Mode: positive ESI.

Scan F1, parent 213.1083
81.0696:3[C6H9+] 88.0753:3 93.0694:6[C7H9+] 95.0848:3[C7H11+] 107.0848:11[C8H11+] 109.1008:4[C8H13+] 111.0434:3[C6H7O2+] 111.0800:3[C7H11O+] 121.1003:3[C9H13+] 125.0952:3[C8H13O+] 135.0796:12[C9H11O+] 137.0952:4[C9H13O+] 139.0748:3[C8H11O2+] 149.0953:3 149.1316:3 153.0901:6[C9H13O2+] 163.0743:5 167.1059:3 181.0853:4 195.1005:4 195.1369:5 213.1086:100[C9H18NaO4+ precursor]
Annotation: Ion formula probably C9H18NaO4+. It comes off at 395 s.

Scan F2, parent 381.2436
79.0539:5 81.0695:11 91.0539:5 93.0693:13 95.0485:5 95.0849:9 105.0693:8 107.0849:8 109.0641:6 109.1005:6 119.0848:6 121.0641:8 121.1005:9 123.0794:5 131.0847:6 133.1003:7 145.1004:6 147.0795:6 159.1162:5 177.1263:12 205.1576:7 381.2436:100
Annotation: Small ions: 159.1162 C12H15+, 145.1004 C11H13+, 133.1003 C10H13+, 131.0847 C10H11+, 123.0794 C8H11O+, 121.1005 C9H13+, 121.0641 C8H9O+, 119.0848 C9H11+, 109.1005 C8H13+, 109.0641 C7H9O+, 107.0849 C8H11+, 105.0693 C8H9+, 95.0849 C7H11+, 95.0485 C6H7O+, 93.0693 C7H9+, 91.0539 C7H7+, 81.0695 C6H9+, 79.0539 C6H7+. Often a marker: 91.0539 (benzyl or tropylium); isomers are possible. Ranked ion formulas (unconfirmed): C22H37O3S+ 0.29. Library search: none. It comes off at 410 s.

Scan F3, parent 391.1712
81.0696:2 93.0696:2 105.0693:2 107.0848:2 119.0852:2 149.0225:100[C8H5O3+] 157.1003:2 159.1160:2 167.0331:9[C8H7O4+] 263.0504:2 373.1607:3 373.2002:2 391.1699:21[C21H27O7+ precursor]
Annotation: Likely formula C21H26O7 ([M+H]+, ion C21H27O7+). It comes off at 419 s.

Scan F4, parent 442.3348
99.0798:5[C6H11O+] 101.0955:3 115.0747:9[C6H11O2+] 117.0903:100[C6H13O2+] 131.0695:17[C6H11O3+] 145.0851:10[C7H13O3+] 175.1319:41[C9H19O3+] 233.1733:12[C12H25O4+] 251.1834:5[C12H27O5+] 425.3086:13[C21H45O8+]
Annotation: Likely PPG (7), CC(O)COC(C)COC(C)COC(C)COC(C)COC(C)COC(C)CO (C21H44O8, [M+NH4]+). Likely class: Organooxygen compounds. It comes off at 402 s.
Structure candidates for C21H44O8 [M+NH4]+, most likely first: 74% PPG (7), CC(O)COC(C)COC(C)COC(C)COC(C)COC(C)COC(C)CO | 4% CC(O)COCC(C)OCC(C)OCC(C)OCC(C)OCC(C)OCC(C)O | 22% something else

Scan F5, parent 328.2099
85.0644:54[C5H9O+] 89.0592:40 121.0641:84[C8H9O+] 129.0901:72[C7H13O2+] 133.0850:13 135.1157:11[C10H15+] 147.0795:15[C10H11O+] 161.0951:8[C11H13O+] 163.1108:31[C11H15O+] 165.0907:11[C10H13O2+] 187.1104:14 205.1212:100 223.1314:26[C13H19O3+] 231.1369:7[C15H19O2+] 241.0003:24 249.1471:95[C15H21O3+] 259.0114:19 267.1577:62[C15H23O4+] 275.1627:7[C17H23O3+] 293.1370:13 293.1731:67[C17H25O4+] 311.1833:71[C17H27O5+]
Annotation: Likely formula C17H26O5 ([M+NH4]+, ion C17H30NO5+). It comes off at 407 s.

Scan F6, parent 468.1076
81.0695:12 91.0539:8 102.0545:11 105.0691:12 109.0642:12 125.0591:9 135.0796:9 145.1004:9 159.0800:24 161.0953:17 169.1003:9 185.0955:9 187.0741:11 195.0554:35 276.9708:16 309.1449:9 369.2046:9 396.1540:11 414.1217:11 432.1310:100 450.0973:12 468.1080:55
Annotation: Neutral losses: H2O to 450.0973, HCl to 432.1310. Small ions: 169.1003 C13H13+, 145.1004 C11H13+, 135.0796 C9H11O+, 125.0591 C7H9O2+, 109.0642 C7H9O+, 105.0691 C8H9+, 102.0545 C4H8NO2+, 91.0539 C7H7+, 81.0695 C6H9+. Ranked ion formulas (unconfirmed): C27H19ClN3O3+ 0.34. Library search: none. It comes off at 416 s.

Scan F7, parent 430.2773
81.0695:8[C6H9+] 89.0592:9[C4H9O2+] 93.0691:11[C7H9+] 95.0486:9[C6H7O+] 101.0593:8[C5H9O2+] 109.0641:11[C7H9O+] 109.1005:9[C8H13+] 119.0850:8[C9H11+] 121.0640:10[C8H9O+] 121.1005:12[C9H13+] 133.0851:9[C6H13O3+] 135.0796:14[C9H11O+] 141.0904:14[C8H13O2+] 173.0942:13[C12H13O+] 175.1108:14[C12H15O+] 177.0905:9[C11H13O2+] 281.1732:100[C16H25O4+] 281.2015:9 321.1310:9 367.2097:20[C20H31O6+] 377.1561:9 430.2788:28[C22H40NO7+ precursor]
Annotation: Ion formula probably C22H40NO7+. A better scan would help confirm this. It comes off at 423 s.

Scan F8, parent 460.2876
89.0592:13[C4H9O2+] 99.0438:3 107.0850:4 109.0642:3 121.0640:7[C8H9O+] 127.0745:11[C7H11O2+] 133.0851:6[C6H13O3+] 135.0798:7[C9H11O+] 161.0957:11[C11H13O+] 205.1210:4[C13H17O2+] 223.1313:6[C13H19O3+] 247.1315:3 249.1474:4 265.1414:4 267.1574:5[C15H23O4+] 293.1736:7 309.1680:3 311.1834:100[C17H27O5+] 397.2201:15[C21H33O7+] 415.2308:15[C21H35O8+] 442.3477:3 460.2881:36[C23H42NO8+ precursor]
Annotation: Likely formula C23H38O8 ([M+NH4]+, ion C23H42NO8+). It comes off at 392 s.

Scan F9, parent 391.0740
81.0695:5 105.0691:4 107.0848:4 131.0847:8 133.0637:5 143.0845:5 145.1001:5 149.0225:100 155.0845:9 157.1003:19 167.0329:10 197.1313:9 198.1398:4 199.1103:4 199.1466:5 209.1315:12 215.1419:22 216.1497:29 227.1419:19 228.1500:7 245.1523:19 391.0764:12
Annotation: Ranked ion formulas (unconfirmed): C19H20O5PS+ 0.55; C20H20ClO4S+ 0.40. Under C19H20O5PS+: main product ions: 227.1419 C16H19O+, 209.1315 C16H17+, 197.1313 C15H17+, 157.1003 C12H13+, 155.0845 C12H11+, 145.1001 C11H13+, 143.0845 C11H11+, 133.0637 C9H9O+, 131.0847 C10H11+, 107.0848 C8H11+, 81.0695 C6H9+. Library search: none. It comes off at 423 s.

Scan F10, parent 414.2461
83.0487:35[C5H7O+] 95.0486:34[C6H7O+] 95.0849:29[C7H11+] 97.0642:13[C6H9O+] 107.0848:14[C8H11+] 109.0642:26[C7H9O+] 121.1003:14[C9H13+] 123.0797:21[C8H11O+] 125.0589:35[C7H9O2+] 137.0952:22[C9H13O+] 139.1109:23[C9H15O+] 140.1061:16[C8H14NO+] 143.0694:48[C7H11O3+] 165.0900:58[C10H13O2+] 179.1056:13[C11H15O2+] 183.1005:100[C10H15O3+] 201.1107:43[C10H17O4+] 207.1003:19[C12H15O3+] 214.1424:30[C11H20NO3+] 285.1831:18[C19H25O2+] 303.1932:16[C19H27O3+] 378.2263:14
Annotation: Likely formula C21H35NO7 ([M+H]+, ion C21H36NO7+). It comes off at 401 s.

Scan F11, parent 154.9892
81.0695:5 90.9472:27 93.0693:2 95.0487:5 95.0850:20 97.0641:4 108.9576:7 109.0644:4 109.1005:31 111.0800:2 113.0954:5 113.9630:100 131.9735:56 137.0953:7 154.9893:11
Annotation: Probably not a sample metabolite as such: iron adduct ion, FeC4H7N2O+. It comes off at 417 s.

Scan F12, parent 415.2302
81.0695:12[C6H9+] 89.0592:41[C4H9O2+] 93.0693:11[C7H9+] 95.0486:11[C6H7O+] 97.0644:9[C6H9O+] 107.0849:9[C8H11+] 109.0642:10[C7H9O+] 119.0848:10[C9H11+] 121.0644:20[C8H9O+] 127.0748:13[C7H11O2+] 133.0850:16[C6H13O3+] 133.1005:12[C10H13+] 135.0795:22[C9H11O+] 147.0800:12[C10H11O+] 159.0790:10[C11H11O+] 161.0950:43[C11H13O+] 165.0903:11[C10H13O2+] 187.1111:8[C13H15O+] 205.1212:10[C13H17O2+] 223.1313:9[C13H19O3+] 267.1584:8 311.1836:100[C17H27O5+]
Annotation: Ion formula probably C21H35O8+. It comes off at 394 s.

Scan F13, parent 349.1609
81.0695:6[C6H9+] 93.0695:5[C7H9+] 95.0852:5[C7H11+] 105.0693:5[C8H9+] 107.0849:7[C8H11+] 119.0850:6[C9H11+] 133.1006:7[C10H13+] 147.0800:5[C10H11O+] 159.1157:5[C12H15+] 161.0950:6[C11H13O+] 203.1053:6[C13H15O2+] 243.1367:7[C16H19O2+] 257.1527:5[C17H21O2+] 271.1675:6[C18H23O2+] 285.1467:7[C18H21O3+] 285.1833:6 303.1578:8[C18H23O4+] 313.1411:6[C19H21O4+] 313.1784:8 331.1520:13[C19H23O5+] 331.1891:14 349.1604:100[C19H25O6+ precursor]
Annotation: Likely formula C19H24O6 ([M+H]+, ion C19H25O6+). It comes off at 409 s.

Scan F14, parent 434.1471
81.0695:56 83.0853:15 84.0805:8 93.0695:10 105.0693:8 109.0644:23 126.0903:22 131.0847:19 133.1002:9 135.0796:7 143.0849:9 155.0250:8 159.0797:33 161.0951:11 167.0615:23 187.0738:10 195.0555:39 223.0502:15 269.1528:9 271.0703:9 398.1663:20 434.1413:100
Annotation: Small ions: 143.0849 C11H11+, 135.0796 C9H11O+, 133.1002 C10H13+, 131.0847 C10H11+, 126.0903 C7H12NO+, 109.0644 C7H9O+, 105.0693 C8H9+, 93.0695 C7H9+, 84.0805 C5H10N+, 83.0853 C6H11+, 81.0695 C6H9+. No confident formula. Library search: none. It comes off at 397 s.

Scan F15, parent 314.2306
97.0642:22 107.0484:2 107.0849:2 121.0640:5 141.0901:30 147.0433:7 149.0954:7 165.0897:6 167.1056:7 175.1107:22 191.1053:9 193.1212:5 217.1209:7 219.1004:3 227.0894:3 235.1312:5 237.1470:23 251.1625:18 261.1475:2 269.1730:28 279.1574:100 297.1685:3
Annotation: Neutral losses: C2H7N to 269.1730. Small ions: 167.1056 C10H15O2+, 141.0901 C8H13O2+, 97.0642 C6H9O+. No confident formula. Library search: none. It comes off at 405 s.

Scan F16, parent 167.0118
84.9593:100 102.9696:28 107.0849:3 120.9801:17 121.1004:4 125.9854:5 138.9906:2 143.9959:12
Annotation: Likely inorganic or metal-containing ion. It comes off at 415 s.

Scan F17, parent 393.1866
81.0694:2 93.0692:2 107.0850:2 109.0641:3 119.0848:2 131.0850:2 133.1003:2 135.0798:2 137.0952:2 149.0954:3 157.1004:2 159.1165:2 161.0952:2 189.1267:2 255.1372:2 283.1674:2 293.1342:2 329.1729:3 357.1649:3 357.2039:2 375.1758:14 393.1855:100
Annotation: Neutral losses: H2O to 375.1758, 2 H2O to 357.1649. Small ions: 157.1004 C12H13+, 149.0954 C10H13O+, 137.0952 C9H13O+, 135.0798 C9H11O+, 133.1003 C10H13+, 131.0850 C10H11+, 119.0848 C9H11+, 109.0641 C7H9O+, 107.0850 C8H11+, 93.0692 C7H9+, 81.0694 C6H9+. No confident formula. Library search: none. It comes off at 416 s.

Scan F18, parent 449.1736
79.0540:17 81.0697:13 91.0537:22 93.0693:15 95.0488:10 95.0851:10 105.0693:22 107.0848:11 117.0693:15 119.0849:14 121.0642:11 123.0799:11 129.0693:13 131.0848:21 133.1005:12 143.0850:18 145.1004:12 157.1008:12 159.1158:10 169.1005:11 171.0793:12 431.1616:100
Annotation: Small ions: 169.1005 C13H13+, 159.1158 C12H15+, 145.1004 C11H13+, 143.0850 C11H11+, 133.1005 C10H13+, 131.0848 C10H11+, 129.0693 C10H9+, 123.0799 C8H11O+, 121.0642 C8H9O+, 119.0849 C9H11+, 117.0693 C9H9+, 107.0848 C8H11+, 105.0693 C8H9+, 95.0851 C7H11+, 95.0488 C6H7O+, 93.0693 C7H9+, 91.0537 C7H7+, 81.0697 C6H9+, 79.0540 C6H7+. Often a marker: 91.0537 (benzyl or tropylium); isomers are possible. No confident formula. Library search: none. It comes off at 399 s.

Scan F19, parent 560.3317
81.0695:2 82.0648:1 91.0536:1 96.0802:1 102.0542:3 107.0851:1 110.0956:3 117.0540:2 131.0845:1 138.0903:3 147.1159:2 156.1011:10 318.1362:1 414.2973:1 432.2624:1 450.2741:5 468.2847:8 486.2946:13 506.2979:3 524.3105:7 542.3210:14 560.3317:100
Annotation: Neutral losses: H2O to 542.3210, 2 H2O to 524.3105. Ranked ion formulas (unconfirmed): C28H51NO8P+ 0.85; C33H47NNaO5+ 0.14. The first would be C28H50NO8P as [M+H]+. Under C28H51NO8P+: peaks explained: 542.3210 C28H49NO7P+, 524.3105 C28H47NO6P+, 486.2946 C25H45NO6P+, 468.2847 C25H43NO5P+, 450.2741 C25H41NO4P+, 432.2624 C25H39NO3P+, 414.2973 C26H40NO3+, 156.1011 C8H14NO2+, 147.1159 C11H15+, 138.0903 C8H12NO+, 131.0845 C10H11+, 117.0540 C5H9O3+, 110.0956 C7H12N+, 107.0851 C8H11+, 102.0542 C4H8NO2+, 96.0802 C6H10N+, 91.0536 C7H7+, 82.0648 C5H8N+, 81.0695 C6H9+. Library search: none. It comes off at 410 s.

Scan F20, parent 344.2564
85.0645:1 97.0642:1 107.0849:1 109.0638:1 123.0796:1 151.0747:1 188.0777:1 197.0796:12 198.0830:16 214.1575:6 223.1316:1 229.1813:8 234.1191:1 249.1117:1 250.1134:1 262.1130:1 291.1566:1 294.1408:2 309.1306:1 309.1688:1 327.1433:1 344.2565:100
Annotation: Small ions: 151.0747 C9H11O2+, 85.0645 C5H9O+. No confident formula. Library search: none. It comes off at 401 s.

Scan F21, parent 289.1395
95.0851:4[C7H11+] 105.0693:4[C8H9+] 107.0849:4[C8H11+] 109.1008:5[C8H13+] 119.0845:5[C9H11+] 131.0849:5[C10H11+] 143.0849:4[C11H11+] 145.1001:5[C11H13+] 161.0953:5[C11H13O+] 169.1001:4[C13H13+] 173.0951:5[C12H13O+] 187.1099:5[C13H15O+] 201.1263:4[C14H17O+] 213.1259:8[C15H17O+] 222.1186:5 229.1190:5[C13H18NaO2+] 237.9076:5 243.1364:36 254.1448:7 271.1323:6 271.1680:12 289.1403:100[C15H22NaO4+ precursor]
Annotation: Likely formula C15H22O4 ([M+Na]+, ion C15H22NaO4+). Another ion of the same compound would help confirm this. It comes off at 397 s.

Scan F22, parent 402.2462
89.0592:13[C4H9O2+] 97.0642:3 121.0640:7[C8H9O+] 133.0640:4[C9H9O+] 133.0851:12[C6H13O3+] 141.0900:23[C8H13O2+] 147.0430:3 147.0794:2 149.0952:5[C10H13O+] 165.0901:3 175.1107:16[C12H15O+] 217.1208:3 219.1369:4[C14H19O2+] 237.1469:3 261.1470:2 279.1576:5 281.1730:100[C16H25O4+] 325.1987:4[C18H29O5+] 367.2094:8[C20H31O6+] 385.2198:3
Annotation: Likely formula C20H32O7 ([M+NH4]+, ion C20H36NO7+). It comes off at 422 s.

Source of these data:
Source given for the study: environmental samples
Mass spectrometer: Q Exactive
Sample metadata: material: seawater dissolved organic matter; extract: PPL solid-phase extraction; setting: BEAST 2018 mesocosm experiment; bloom: 3
Study: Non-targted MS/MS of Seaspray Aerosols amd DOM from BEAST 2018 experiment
